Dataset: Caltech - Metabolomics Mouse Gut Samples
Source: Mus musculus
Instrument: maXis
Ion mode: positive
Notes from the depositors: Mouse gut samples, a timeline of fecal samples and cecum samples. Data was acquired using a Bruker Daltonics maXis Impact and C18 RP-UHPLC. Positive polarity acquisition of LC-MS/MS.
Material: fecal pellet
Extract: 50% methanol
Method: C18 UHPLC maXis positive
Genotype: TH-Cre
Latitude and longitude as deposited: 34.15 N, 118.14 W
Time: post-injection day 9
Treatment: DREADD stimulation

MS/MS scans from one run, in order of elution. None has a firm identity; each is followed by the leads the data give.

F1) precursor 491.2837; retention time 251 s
491.281:100[precursor] 233.165:25[C14H21N2O+] 120.081:13[C8H10N+] 261.161:9 116.070:8 234.167:5 229.152:5 86.096:4[C5H12N+]
Result: Ion formula probably C27H40N4NaOS+. This scan alone may not settle the call.

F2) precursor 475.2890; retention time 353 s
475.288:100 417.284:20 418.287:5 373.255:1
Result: Likely formula C22H44O9 ([M+Na]+, ion C22H44NaO9+).
Structure candidates for C22H44O9 [M+Na]+, most likely first: CCCCCCCCOCCOCCOCCOCCOCCOCCOCC(=O)O: 0.46; none of these: 0.54

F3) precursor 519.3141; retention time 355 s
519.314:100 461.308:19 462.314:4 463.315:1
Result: Tentatively CCCCCCCCOCCOCCOCCOCCOCCOCCOCCOCC(=O)O (C24H48O10, [M+Na]+). Class: Carboxylic acids and derivatives.
Structure candidates for C24H48O10 [M+Na]+, most likely first: CCCCCCCCOCCOCCOCCOCCOCCOCCOCCOCC(=O)O: 0.60; none of these: 0.40

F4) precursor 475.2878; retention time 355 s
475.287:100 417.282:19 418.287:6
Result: Likely formula C22H44O9 ([M+Na]+, ion C22H44NaO9+).
Structure candidates for C22H44O9 [M+Na]+, most likely first: CCCCCCCCOCCOCCOCCOCCOCCOCCOCC(=O)O: 0.46; none of these: 0.54

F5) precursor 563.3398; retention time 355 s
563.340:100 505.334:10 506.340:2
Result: Tentatively CCCCCCCCOCCOCCOCCOCCOCCOCCOCCOCCOCC(=O)O (C26H52O11, [M+Na]+). This scan alone may not settle the call.
Structure candidates for C26H52O11 [M+Na]+, most likely first: CCCCCCCCOCCOCCOCCOCCOCCOCCOCCOCCOCC(=O)O: 0.60; none of these: 0.40

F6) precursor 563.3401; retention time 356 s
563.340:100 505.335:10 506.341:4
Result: Tentatively CCCCCCCCOCCOCCOCCOCCOCCOCCOCCOCCOCC(=O)O (C26H52O11, [M+Na]+). This scan alone may not settle the call.
Structure candidates for C26H52O11 [M+Na]+, most likely first: CCCCCCCCOCCOCCOCCOCCOCCOCCOCCOCCOCC(=O)O: 0.60; none of these: 0.40

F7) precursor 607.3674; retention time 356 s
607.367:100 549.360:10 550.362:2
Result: Ion formula probably C28H56NaO12+.

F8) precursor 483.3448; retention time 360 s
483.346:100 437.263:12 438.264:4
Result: Ion formula C29H48NaO4+; adduct and structure open. Another ion of the same compound would help confirm this.
